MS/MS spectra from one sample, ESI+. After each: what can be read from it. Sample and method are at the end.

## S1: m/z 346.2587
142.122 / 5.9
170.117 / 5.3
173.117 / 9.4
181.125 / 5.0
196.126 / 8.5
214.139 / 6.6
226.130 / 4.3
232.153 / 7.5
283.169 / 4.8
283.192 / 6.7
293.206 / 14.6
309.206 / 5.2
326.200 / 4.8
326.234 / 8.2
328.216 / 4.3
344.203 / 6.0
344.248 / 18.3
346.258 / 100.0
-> Ion formula probably C18H36NO5+. This spectrum alone may not be enough to confirm it. Elutes at 3.7 min.

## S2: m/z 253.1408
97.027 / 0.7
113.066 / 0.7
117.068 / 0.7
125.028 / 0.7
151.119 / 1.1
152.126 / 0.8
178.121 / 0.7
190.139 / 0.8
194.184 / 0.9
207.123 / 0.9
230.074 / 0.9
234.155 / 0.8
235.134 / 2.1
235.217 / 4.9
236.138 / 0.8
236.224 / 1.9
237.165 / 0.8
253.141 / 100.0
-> Ion formula probably C12H22NaO4+. Another ion of the same compound would help confirm this. Elutes at 3.7 min.

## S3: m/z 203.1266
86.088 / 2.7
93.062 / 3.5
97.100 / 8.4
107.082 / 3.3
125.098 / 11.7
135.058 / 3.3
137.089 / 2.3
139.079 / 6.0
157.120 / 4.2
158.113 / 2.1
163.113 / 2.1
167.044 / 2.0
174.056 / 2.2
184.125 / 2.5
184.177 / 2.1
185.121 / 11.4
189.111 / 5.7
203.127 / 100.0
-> Likely formula C10H18O4 ([M+H]+, ion C10H19O4+). Elutes at 3.9 min.

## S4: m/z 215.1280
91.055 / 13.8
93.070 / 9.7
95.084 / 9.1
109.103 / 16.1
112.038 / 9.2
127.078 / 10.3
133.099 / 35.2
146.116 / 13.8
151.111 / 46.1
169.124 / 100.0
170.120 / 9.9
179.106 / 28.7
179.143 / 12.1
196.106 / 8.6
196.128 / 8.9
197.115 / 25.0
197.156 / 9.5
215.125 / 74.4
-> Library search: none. Formula: undetermined. Losses from the precursor: 2 H2O to 179.106, CH2O2 to 169.124. Fragments with one fitting formula: 169.124 C10H17O2+, 93.070 C7H9+. Elutes at 3.9 min.

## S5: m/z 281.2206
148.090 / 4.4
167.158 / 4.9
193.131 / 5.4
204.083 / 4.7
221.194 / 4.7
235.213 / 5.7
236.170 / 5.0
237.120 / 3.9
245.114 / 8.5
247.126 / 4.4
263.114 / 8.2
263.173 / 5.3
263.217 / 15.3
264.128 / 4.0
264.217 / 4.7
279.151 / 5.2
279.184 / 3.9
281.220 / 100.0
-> Ion formula probably C16H29N2O2+. This scan alone may not settle the call. Elutes at 3.7 min.

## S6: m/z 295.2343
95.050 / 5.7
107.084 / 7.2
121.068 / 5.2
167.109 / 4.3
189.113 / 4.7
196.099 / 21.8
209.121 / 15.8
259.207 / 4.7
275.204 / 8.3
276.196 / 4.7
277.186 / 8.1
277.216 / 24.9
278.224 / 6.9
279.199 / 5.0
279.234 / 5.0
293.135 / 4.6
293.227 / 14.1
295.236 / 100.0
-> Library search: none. Formula: undetermined. Elutes at 3.9 min.

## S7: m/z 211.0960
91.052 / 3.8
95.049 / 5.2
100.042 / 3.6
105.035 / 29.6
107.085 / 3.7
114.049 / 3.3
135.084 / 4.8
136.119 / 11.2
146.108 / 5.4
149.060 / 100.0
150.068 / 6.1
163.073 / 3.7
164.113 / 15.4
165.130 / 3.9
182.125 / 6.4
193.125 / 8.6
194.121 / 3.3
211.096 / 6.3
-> Likely formula C11H14O4 ([M+H]+, ion C11H15O4+). Elutes at 3.7 min.
Assigned peaks: 95.049 = C6H7O+; 149.060 = C9H9O2+ loss of C2H6O2; 211.096 = precursor
Ranked candidates for C11H14O4 [M+H]+: 13% 2-(2-Hydroxyethoxy)ethyl benzoate, O=C(OCCOCCO)c1ccccc1; 87% other

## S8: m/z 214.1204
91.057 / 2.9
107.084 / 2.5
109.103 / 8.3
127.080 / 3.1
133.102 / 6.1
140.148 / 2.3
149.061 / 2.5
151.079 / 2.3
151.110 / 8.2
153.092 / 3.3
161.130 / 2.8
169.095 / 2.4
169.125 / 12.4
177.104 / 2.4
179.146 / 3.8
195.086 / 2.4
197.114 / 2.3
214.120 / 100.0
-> Composition C12H17NNaO+; not identified further. Another ion of the same compound would help confirm this. Elutes at 3.8 min.

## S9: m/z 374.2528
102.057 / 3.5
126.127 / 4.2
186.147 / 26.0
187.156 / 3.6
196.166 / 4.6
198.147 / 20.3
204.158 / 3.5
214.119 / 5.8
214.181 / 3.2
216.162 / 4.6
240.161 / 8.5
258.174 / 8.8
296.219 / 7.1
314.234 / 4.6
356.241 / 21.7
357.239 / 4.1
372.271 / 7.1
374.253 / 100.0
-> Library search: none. Formula: undetermined. Losses from the precursor: H2O to 356.241, C2H4O2 to 314.234. Fragments with one fitting formula: 126.127 C8H16N+, 102.057 C4H8NO2+. Elutes at 3.8 min.

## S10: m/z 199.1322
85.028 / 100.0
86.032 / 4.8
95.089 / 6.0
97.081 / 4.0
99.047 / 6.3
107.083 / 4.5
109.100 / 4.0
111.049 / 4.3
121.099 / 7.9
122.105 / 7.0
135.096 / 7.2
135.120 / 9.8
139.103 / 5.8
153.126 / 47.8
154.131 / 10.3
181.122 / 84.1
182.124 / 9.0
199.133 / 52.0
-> Likely formula C11H18O3 ([M+H]+, ion C11H19O3+). This scan alone may not settle the call. Elutes at 3.7 min.
Assigned peaks: 85.028 = C4H5O2+; 109.100 = C8H13+ loss of C3H6O3; 181.122 = C11H17O2+ loss of H2O; 199.133 = precursor
Ranked candidates for C11H18O3 [M+H]+: 12% 4-(4-methylcyclohexyl)-4-oxobutanoic acid, CC1CCC(C(=O)CCC(=O)O)CC1; 7% 2-hexyl-6-methyl-1,3-dioxin-4-one, CCCCCCC1OC(=O)C=C(C)O1; 3% CCCCCC(=O)CC1CCC(=O)O1 (in silico); 78% other

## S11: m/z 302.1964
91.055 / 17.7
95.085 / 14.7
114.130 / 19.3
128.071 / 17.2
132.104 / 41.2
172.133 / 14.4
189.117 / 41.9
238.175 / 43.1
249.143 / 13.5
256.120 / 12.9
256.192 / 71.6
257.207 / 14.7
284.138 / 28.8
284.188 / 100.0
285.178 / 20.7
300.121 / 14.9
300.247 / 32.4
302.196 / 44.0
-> Ion formula probably C15H28NO5+. Elutes at 3.7 min.

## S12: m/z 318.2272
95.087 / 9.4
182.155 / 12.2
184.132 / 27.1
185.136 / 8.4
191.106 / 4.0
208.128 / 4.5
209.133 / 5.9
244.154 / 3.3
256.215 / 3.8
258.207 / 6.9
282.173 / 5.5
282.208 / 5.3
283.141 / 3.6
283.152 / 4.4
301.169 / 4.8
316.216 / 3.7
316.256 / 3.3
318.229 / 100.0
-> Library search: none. Candidate ion formulas, none certain: C16H32NO5+, score 0.23. Losses from the precursor: 2 H2O to 282.208, C2H4O2 to 258.207. Fragments with one fitting formula: 95.087 C7H11+. Elutes at 3.8 min.

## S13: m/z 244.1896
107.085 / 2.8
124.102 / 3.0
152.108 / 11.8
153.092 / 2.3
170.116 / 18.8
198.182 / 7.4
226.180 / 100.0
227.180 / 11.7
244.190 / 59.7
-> Ion formula probably C13H26NO3+. This scan alone may not settle the call. Elutes at 3.8 min.
Assigned peaks: 170.116 = C9H16NO2+ loss of C4H10O; 226.180 = C13H24NO2+ loss of H2O; 244.190 = precursor

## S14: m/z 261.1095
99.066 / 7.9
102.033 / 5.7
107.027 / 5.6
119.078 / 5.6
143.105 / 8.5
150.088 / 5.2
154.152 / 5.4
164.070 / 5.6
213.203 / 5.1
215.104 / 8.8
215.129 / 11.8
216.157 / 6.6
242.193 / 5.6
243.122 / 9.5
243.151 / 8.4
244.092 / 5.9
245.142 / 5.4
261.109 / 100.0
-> Composition C13H18NaO4+; not identified further. Another ion of the same compound would help confirm this. Elutes at 3.6 min.

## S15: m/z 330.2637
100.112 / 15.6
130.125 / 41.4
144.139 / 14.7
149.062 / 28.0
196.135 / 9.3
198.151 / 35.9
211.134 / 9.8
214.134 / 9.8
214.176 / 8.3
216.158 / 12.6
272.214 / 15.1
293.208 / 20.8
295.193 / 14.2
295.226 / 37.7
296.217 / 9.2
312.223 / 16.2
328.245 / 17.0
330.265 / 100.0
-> Composition C18H36NO4+; not identified further. This scan alone may not settle the call. Elutes at 3.9 min.

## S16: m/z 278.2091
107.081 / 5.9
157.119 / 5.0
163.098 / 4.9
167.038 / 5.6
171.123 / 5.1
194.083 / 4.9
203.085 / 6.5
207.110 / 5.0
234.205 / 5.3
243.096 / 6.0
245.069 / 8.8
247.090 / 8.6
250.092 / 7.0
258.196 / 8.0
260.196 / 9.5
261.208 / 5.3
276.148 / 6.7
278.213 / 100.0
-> Ion formula probably C17H28NO2+. This scan alone may not settle the call. Elutes at 3.6 min.

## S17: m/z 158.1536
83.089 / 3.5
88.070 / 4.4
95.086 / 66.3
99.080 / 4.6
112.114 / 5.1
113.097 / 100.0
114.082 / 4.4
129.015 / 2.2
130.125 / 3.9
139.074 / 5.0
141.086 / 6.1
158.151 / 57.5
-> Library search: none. Candidate ion formulas, none certain: C9H20NO+, score 0.63. If right, neutral C9H19NO, [M+H]+. Under C9H20NO+: peaks explained: 113.097 C7H13O+, 112.114 C7H14N+, 99.080 C6H11O+, 95.086 C7H11+. Losses from the precursor: C2H7N to 113.097. Elutes at 3.8 min.

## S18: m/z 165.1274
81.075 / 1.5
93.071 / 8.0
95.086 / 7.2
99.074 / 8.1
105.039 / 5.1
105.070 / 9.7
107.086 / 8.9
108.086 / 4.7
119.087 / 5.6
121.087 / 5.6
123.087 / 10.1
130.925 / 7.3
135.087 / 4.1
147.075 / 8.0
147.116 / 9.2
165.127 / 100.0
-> Likely formula C11H16O ([M+H]+, ion C11H17O+). Elutes at 3.8 min.

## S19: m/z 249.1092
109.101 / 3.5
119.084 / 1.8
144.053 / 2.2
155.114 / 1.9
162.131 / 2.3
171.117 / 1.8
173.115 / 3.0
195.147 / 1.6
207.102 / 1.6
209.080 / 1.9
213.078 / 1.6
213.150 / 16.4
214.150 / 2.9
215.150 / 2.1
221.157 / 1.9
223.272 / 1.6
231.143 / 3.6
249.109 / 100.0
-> Ion formula probably C12H18NaO4+. Another ion of the same compound would help confirm this. Elutes at 3.7 min.

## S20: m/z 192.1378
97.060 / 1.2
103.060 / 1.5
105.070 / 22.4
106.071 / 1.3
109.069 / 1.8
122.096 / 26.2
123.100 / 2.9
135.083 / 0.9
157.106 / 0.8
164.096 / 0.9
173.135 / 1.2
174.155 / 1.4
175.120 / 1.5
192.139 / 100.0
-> Likely formula C12H17NO ([M+H]+, ion C12H18NO+). This scan alone may not settle the call. Elutes at 3.9 min.
Assigned peaks: 105.070 = C8H9+ loss of C4H9NO; 122.096 = C8H12N+ loss of C4H6O; 192.139 = precursor
Ranked candidates for C12H17NO [M+H]+: 11% N-Phenethylisobutyramide, CC(C)C(=O)NCCc1ccccc1; 5% C4 0 N-Acyl 2-phenylethylamine, CCCC(=O)NCCc1ccccc1; 84% other

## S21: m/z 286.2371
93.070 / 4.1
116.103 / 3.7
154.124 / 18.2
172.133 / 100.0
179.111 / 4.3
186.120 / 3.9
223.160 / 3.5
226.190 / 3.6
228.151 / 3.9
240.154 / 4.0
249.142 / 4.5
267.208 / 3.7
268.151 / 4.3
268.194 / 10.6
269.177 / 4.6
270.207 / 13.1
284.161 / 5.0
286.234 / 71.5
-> Likely formula C16H31NO3 ([M+H]+, ion C16H32NO3+). Elutes at 3.7 min.
Assigned peaks: 93.070 = C7H9+; 154.124 = C9H16NO+; 172.133 = C9H18NO2+; 270.207 = C15H28NO3+ loss of CH4

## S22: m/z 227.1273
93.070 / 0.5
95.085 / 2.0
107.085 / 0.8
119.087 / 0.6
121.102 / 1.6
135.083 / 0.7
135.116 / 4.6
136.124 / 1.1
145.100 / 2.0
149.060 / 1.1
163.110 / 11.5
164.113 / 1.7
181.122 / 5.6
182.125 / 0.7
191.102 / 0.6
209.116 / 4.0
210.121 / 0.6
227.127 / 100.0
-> Likely formula C12H18O4 ([M+H]+, ion C12H19O4+). Elutes at 3.7 min.
Assigned peaks: 93.070 = C7H9+; 95.085 = C7H11+; 107.085 = C8H11+; 119.087 = C9H11+; 121.102 = C9H13+; 135.116 = C10H15+ loss of C2H4O4; 145.100 = C11H13+ loss of CH6O4; 149.060 = C9H9O2+ loss of C3H10O2; 181.122 = C11H17O2+ loss of CH2O2; 209.116 = C12H17O3+ loss of H2O; 227.127 = precursor

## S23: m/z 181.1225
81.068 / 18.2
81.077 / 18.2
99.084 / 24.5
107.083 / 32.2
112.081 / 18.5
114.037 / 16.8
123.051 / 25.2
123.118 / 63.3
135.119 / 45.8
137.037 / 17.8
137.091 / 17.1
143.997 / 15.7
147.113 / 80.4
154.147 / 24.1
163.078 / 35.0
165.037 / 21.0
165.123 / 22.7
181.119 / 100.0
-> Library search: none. Formula: undetermined. Losses from the precursor: CH2O2 to 135.119. Fragments with one fitting formula: 123.118 C9H15+. Elutes at 3.7 min.

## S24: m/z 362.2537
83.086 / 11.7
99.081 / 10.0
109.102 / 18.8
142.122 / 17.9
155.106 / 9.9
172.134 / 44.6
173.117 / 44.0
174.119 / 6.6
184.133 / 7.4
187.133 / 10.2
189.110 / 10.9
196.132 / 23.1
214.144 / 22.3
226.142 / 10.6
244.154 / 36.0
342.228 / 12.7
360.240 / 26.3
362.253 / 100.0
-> Ion formula probably C18H36NO6+. This spectrum alone may not be enough to confirm it. Elutes at 3.8 min.
Assigned peaks: 83.086 = C6H11+; 99.081 = C6H11O+; 109.102 = C8H13+; 155.106 = C9H15O2+; 172.134 = C9H18NO2+; 173.117 = C9H17O3+; 184.133 = C10H18NO2+; 187.133 = C10H19O3+; 196.132 = C11H18NO2+; 214.144 = C11H20NO3+; 244.154 = C12H22NO4+; 362.253 = precursor

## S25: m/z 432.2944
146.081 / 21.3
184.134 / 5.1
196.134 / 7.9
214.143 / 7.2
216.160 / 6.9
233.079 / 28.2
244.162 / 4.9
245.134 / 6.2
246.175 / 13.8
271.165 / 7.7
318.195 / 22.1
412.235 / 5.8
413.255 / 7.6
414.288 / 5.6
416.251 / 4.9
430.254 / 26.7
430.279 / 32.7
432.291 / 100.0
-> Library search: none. Formula: undetermined. Losses from the precursor: H2O to 414.288. Fragments with one fitting formula: 146.081 C6H12NO3+. Elutes at 3.7 min.

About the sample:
Species: Homo sapiens
Instrument: maXis
Treatment: decomposition of donor body outdoors
Method: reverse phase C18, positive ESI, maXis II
Material: skin swab
Clinical group: deceased
Extract: 80% methanol
Project: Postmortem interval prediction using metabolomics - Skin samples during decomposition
